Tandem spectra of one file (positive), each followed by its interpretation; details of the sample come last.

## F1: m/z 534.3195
60.0817:67[C3H10N+] 71.0737:30 86.0971:300[C5H12N+] 98.9847:29 104.1074:34 125.0000:196[C2H6O4P+] 184.0734:999[C5H15NO4P+] 516.3084:59[C26H47NO7P+ (loss of H2O)]
Call: Likely the lipid PC 18:2 (C26H48NO8P, [M+H]+). Confidence 0.72. CE 27.5.

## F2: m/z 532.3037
60.0816:64[C3H10N+] 71.0738:28 86.0971:311[C5H12N+] 98.9847:36 104.1075:41[C5H14NO+] 125.0000:220[C2H6O4P+] 184.0734:999[C5H15NO4P+] 514.2944:11 532.3030:75[C26H47NO8P+ (precursor)]
Call: A weak lead: PC 18:3, C26H46NO8P, [M+H]+. Confidence 0.52. CE 27.5.

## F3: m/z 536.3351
60.0816:109[C3H10N+] 67.0550:12 71.0738:37 73.0476:16 81.0705:10 86.0971:402[C5H12N+] 91.0582:22 98.9846:32 104.1074:346[C5H14NO+] 125.0001:232[C2H6O4P+] 167.0555:22 184.0734:999[C5H15NO4P+] 299.0618:55 344.9777:14 415.0379:10 518.3246:42[C26H49NO7P+ (loss of H2O)] 536.3353:163[C26H51NO8P+ (precursor)]
Call: A weak lead: LPC 18:2;O, C26H50NO8P, [M+H]+. Confidence 0.94. CE 27.5.

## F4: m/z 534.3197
55.0551:16 60.0816:161[C3H10N+] 67.0550:30 69.0706:17 71.0737:71 79.0550:25 81.0706:16 86.0971:449[C5H12N+] 91.0547:30 95.0495:19 95.0860:13 98.9845:36 104.1074:965[C5H14NO+] 105.0703:22 119.0856:17 125.0000:290[C2H6O4P+] 184.0734:999[C5H15NO4P+] 185.0762:16 223.1337:21 275.2010:13 498.3017:46 516.3086:381[C26H47NO7P+ (loss of H2O)]
Call: Likely the lipid PC 18:2 (C26H48NO8P, [M+H]+). Confidence 0.86. CE 27.5.

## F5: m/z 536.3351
60.0816:156[C3H10N+] 67.0551:23 71.0738:48 73.0476:74 86.0971:470[C5H12N+] 91.0582:114 98.9848:25 104.1074:737[C5H14NO+] 125.0001:261[C2H6O4P+] 149.0456:34 167.0555:146 184.0734:999[C5H15NO4P+] 225.0428:40 239.0953:27 266.9993:31 283.0310:47 299.0616:320 344.9764:82 359.0282:25 415.0354:54 500.3117:65 518.3246:409[C26H49NO7P+ (loss of H2O)]
Call: A weak lead: LPC 18:2;O, C26H50NO8P, [M+H]+. Confidence 0.91. CE 27.5.

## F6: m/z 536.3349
55.0550:18[C4H7+] 60.0816:60[C3H10N+] 67.0549:17[C5H7+] 69.0707:21[C5H9+] 71.0736:21 73.0474:17 81.0705:17[C6H9+] 83.0862:15[C6H11+] 86.0971:177[C5H12N+] 91.0578:22 95.0861:19[C7H11+] 98.9846:17[H4O4P+] 104.1074:305[C5H14NO+] 125.0001:96[C2H6O4P+] 167.0560:33 184.0734:343[C5H15NO4P+] 244.1303:27[C8H23NO5P+] 265.2538:33[C18H33O+] 299.0616:84 315.1932:59[C13H32O6P+] 339.2883:27 536.3323:999[C26H51NO8P+ (precursor)]
Call: A weak lead: LPC 18:2;O, C26H50NO8P, [M+H]+. Confidence 0.88. CE 27.5.

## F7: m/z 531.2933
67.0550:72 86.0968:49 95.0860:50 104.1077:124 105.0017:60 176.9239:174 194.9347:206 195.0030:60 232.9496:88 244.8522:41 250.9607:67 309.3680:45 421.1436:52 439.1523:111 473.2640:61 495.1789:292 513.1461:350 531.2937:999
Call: By mass alone: 104.1077 C5H14NO+, 95.0860 C7H11+, 86.0968 C5H12N+. CE 27.5.

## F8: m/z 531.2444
69.0343:344[C4H5O+] 81.0705:85[C6H9+] 85.0290:187[C4H5O2+] 95.0497:85[C6H7O+] 97.0290:120[C5H5O2+] 99.0445:158[C5H7O2+] 103.0395:236[C4H7O3+] 105.0704:130[C8H9+] 119.0860:98[C9H11+] 121.1015:92[C9H13+] 123.0444:133[C7H7O2+] 127.0391:259[C6H7O3+] 133.1013:172[C10H13+] 137.0962:131[C9H13O+] 139.1117:168[C9H15O+] 145.0497:155[C6H9O4+] 147.1167:107[C11H15+] 163.0599:86[C6H11O5+] 189.1276:187[C13H17O+] 207.1380:999[C13H19O2+] 225.1486:294[C13H21O3+] 345.0283:164
Call: Ion C25H39O12+, likely [M+H]+ of C25H38O12; structure open. Confidence 0.85. CE 27.5.

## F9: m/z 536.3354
56.0504:15 58.0661:13 60.0817:152[C3H10N+] 67.0550:10 71.0738:52 73.0477:17 86.0971:399[C5H12N+] 91.0581:20 98.9847:38 104.1075:999[C5H14NO+] 125.0001:248[C2H6O4P+] 167.0557:27 184.0735:587[C5H15NO4P+] 258.1110:11 283.0313:10 299.0617:50 518.3248:52[C26H49NO7P+ (loss of H2O)] 536.3350:367[C26H51NO8P+ (precursor)]
Call: A weak lead: LPC 18:2;O, C26H50NO8P, [M+H]+. Confidence 0.94. CE 27.5.

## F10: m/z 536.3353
60.0816:66[C3H10N+] 71.0737:26 73.0475:25 80.9482:12 86.0971:290[C5H12N+] 91.0581:60 98.9847:29 104.1072:32 125.0001:206[C2H6O4P+] 149.0449:15 167.0553:58 184.0734:999[C5H15NO4P+] 225.0449:12 266.9987:18 281.0514:14 283.0295:20 299.0618:135 344.9756:29 415.0356:21 500.3127:13 503.1061:12 518.3250:40[C26H49NO7P+ (loss of H2O)]
Call: Ion C26H51NO8P+, likely [M+H]+ of C26H50NO8P; structure open. Likely class: Glycerophospholipids. Confidence 0.86. CE 27.5.

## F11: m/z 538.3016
69.0341:14[C4H5O+] 70.0661:13[C4H8N+] 82.0656:13[C5H8N+] 84.0814:17[C5H10N+] 96.0813:42[C6H10N+] 120.0811:20[C8H10N+] 122.0968:27[C8H12N+] 123.0442:48[C7H7O2+] 138.1276:77[C9H16N+] 149.0601:35[C9H9O2+] 154.1230:61[C9H16NO+] 167.0555:18[C5H11O6+] 167.0696:12[C9H11O3+] 168.1381:16[C10H18NO+] 180.1383:85[C11H18NO+] 238.1802:49[C14H24NO2+] 252.1959:115[C15H26NO2+] 301.0603:17 330.2060:95[C20H28NO3+] 358.2383:24[C22H32NO3+] 376.2482:261[C22H34NO4+] 538.3009:999[C28H44NO9+ (precursor)]
Call: Ion formula probably C28H44NO9+. Confidence 0.80. CE 27.5.

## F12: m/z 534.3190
55.0550:12 56.0502:13 60.0816:148[C3H10N+] 67.0549:19 69.0705:12 71.0737:62 79.0548:19 81.0705:22 86.0971:499[C5H12N+] 91.0549:10 95.0861:14 98.9844:38 104.1074:999[C5H14NO+] 125.0000:301[C2H6O4P+] 149.0234:37 184.0734:992[C5H15NO4P+] 193.0488:16 258.1101:13 429.1162:10 516.3091:67[C26H47NO7P+ (loss of H2O)] 517.1685:44 534.3192:368[C26H49NO8P+ (precursor)]
Call: Likely the lipid PC 18:2 (C26H48NO8P, [M+H]+). Confidence 0.71. CE 27.5.

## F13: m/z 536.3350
60.0816:174[C3H10N+] 69.9298:35 71.0737:60 73.0475:62 86.0970:505[C5H12N+] 91.0581:101 98.9847:42[H4O4P+] 104.1074:999[C5H14NO+] 125.0000:282[C2H6O4P+] 149.0450:41[C5H9O5+] 167.0555:135 184.0734:935[C5H15NO4P+] 225.0432:33 239.0950:34 266.9999:33 283.0309:63 299.0613:312 344.9778:70 359.0288:33 415.0373:49 500.3144:88[C26H47NO6P+ (loss of 2 H2O)] 518.3243:457[C26H49NO7P+ (loss of H2O)]
Call: A weak lead: LPC 18:2;O, C26H50NO8P, [M+H]+. Confidence 0.91. CE 27.5.

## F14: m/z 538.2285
69.0343:42[C4H5O+] 85.0290:118[C4H5O2+] 91.0543:45[C7H7+] 103.0547:80[C8H7+] 119.0857:48[C9H11+] 122.0362:55 131.0493:148[C9H7O+] 137.0598:999[C8H9O2+] 147.0803:61[C10H11O+] 160.0524:53 161.0597:93[C10H9O2+] 163.0755:231[C10H11O2+] 175.0754:806[C11H11O2+] 187.0753:106[C12H11O2+] 193.0856:54[C11H13O3+] 199.0755:55[C13H11O2+] 219.0807:54[C16H11O+] 251.1068:79[C17H15O2+] 279.1016:72[C18H15O3+] 291.1019:63[C19H15O3+] 311.1277:225[C19H19O4+] 323.1279:154
Call: [M+NH4]+ of C26H32O11; a weak lead is COc1cc(C2Oc3c(OC)cc(C=CCO)cc3C2COC2OC(CO)C(O)C(O)C2O)ccc1O or something close to it. Confidence 0.51. CE 27.5.
Candidates for C26H32O11 [M+NH4]+, with the chance of each: Dehydrodiconiferyl alcohol 4-O-beta-D-glucopyranoside, COc1cc(C2Oc3c(OC)cc(C=CCO)cc3C2CO)ccc1OC1OC(CO)C(O)C(O)C1O (0.30); COc1cc(C2Oc3c(OC)cc(C=CCO)cc3C2COC2OC(CO)C(O)C(O)C2O)ccc1O (0.05); COc1cc(C2Oc3c(OC)cc(C=CCOC4OC(CO)C(O)C(O)C4O)cc3C2CO)ccc1O (0.05); not listed (0.60)

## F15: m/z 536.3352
60.0817:60[C3H10N+] 71.0738:27 86.0971:285[C5H12N+] 91.0582:14 98.9847:27 104.1074:39 125.0001:202[C2H6O4P+] 167.0559:17 184.0734:999[C5H15NO4P+] 299.0617:39 518.3243:14 536.3361:55[C26H51NO8P+ (precursor)]
Call: Ion C26H51NO8P+, likely [M+H]+ of C26H50NO8P; structure open. Confidence 0.97. CE 27.5.

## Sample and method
Study organism: Pinellia ternata
MS platform: Q Exactive
Study: Reference metabolome of Pinellia ternata, several tissues, redundant spectra removed
